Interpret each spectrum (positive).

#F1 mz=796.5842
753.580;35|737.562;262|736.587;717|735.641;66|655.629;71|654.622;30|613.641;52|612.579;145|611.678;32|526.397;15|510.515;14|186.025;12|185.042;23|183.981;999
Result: Tentative composition C45H83NO8P+. A better scan would help confirm this. RT = 3370 s

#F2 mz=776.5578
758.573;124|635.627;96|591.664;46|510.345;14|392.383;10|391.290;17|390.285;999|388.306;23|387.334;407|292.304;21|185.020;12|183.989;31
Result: Composition C45H79NO7P+; not identified further. A better scan would help confirm this. RT = 3372 s

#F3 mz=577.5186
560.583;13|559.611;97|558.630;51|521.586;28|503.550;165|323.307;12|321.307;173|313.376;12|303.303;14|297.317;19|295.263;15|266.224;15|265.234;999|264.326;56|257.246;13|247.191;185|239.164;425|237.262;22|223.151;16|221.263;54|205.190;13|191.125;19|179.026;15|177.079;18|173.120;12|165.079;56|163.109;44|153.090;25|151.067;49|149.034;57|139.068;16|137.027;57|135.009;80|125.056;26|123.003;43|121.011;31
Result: Composition C37H69O4+; not identified further. A better scan would help confirm this. Some main peaks are unassigned, so the spectrum may be mixed. RT = 3380 s

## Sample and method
Source: Homo sapiens
Instrument: LTQ Orbitrap Velos
Preparation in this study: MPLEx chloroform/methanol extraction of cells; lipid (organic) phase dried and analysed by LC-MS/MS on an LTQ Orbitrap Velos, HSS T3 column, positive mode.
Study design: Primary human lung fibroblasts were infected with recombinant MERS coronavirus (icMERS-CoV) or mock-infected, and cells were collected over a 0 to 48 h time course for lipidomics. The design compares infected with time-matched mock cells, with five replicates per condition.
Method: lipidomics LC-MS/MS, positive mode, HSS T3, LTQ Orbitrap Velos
Time: 24 h
Material: primary lung fibroblasts
Treatment: icMERS-CoV infection
Study: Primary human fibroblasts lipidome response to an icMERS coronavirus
